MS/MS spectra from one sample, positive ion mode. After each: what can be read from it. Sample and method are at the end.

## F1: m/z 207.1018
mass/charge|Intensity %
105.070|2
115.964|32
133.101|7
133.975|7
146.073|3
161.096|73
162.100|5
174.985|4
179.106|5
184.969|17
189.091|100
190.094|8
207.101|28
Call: Fragments with one fitting formula: 133.101 C10H13+. Retention time: 4.8 min.

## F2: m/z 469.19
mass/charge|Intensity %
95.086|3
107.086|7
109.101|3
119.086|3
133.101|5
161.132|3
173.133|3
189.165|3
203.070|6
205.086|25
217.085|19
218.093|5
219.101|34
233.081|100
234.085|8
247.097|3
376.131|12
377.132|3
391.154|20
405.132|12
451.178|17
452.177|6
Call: Fragments with one fitting formula: 133.101 C10H13+, 107.086 C8H11+. Retention time: 4.8 min.

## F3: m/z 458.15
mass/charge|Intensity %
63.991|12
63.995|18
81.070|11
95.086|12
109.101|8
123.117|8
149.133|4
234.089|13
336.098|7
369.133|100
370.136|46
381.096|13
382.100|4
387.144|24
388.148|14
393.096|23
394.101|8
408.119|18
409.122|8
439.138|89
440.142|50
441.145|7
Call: Fragments with one fitting formula: 123.117 C9H15+, 109.101 C8H13+, 95.086 C7H11+, 81.070 C6H9+. Retention time: 4.8 min.

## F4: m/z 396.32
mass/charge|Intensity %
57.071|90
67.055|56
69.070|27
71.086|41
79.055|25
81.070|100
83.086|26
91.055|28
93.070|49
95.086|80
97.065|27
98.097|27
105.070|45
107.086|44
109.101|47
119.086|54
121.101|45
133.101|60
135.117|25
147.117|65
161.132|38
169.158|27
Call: Tentative composition C24H43O4+. What was isolated is the M+1 isotope of that ion. Confidence 0.70. Retention time: 4.5 min.

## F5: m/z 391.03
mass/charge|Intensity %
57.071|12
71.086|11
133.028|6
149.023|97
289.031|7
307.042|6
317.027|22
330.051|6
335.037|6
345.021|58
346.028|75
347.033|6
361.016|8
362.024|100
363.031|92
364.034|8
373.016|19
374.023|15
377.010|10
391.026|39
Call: Fragments with one fitting formula: 71.086 C5H11+, 57.071 C4H9+. Retention time: 5.0 min.

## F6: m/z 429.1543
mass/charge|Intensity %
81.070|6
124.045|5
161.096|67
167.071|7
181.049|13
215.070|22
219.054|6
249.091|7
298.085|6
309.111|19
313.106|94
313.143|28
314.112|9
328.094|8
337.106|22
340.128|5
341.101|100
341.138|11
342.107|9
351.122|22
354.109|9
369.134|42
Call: Fragments with one fitting formula: 167.071 C9H11O3+, 81.070 C6H9+. Retention time: 4.6 min.

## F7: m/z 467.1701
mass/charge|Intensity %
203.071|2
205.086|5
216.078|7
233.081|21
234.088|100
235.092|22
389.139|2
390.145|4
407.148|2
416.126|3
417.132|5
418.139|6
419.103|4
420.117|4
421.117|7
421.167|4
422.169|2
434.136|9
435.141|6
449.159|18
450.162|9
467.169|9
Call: Possibly a dimer of the ion at 234.088. Retention time: 4.5 min.

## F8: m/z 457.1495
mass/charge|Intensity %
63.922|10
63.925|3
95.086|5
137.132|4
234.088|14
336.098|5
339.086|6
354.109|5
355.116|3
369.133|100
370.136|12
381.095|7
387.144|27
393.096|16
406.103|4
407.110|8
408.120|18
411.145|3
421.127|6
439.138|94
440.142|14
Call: No confident match or formula. Retention time: 4.8 min.

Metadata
Species: Euphorbiaceae
Acquired on: Q-Exactive Plus
Preparation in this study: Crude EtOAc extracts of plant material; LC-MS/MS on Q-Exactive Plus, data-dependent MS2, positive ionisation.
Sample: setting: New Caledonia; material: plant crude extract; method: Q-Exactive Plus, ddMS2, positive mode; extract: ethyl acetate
Project: New Caledonian Euphorbiaceae part2
Repository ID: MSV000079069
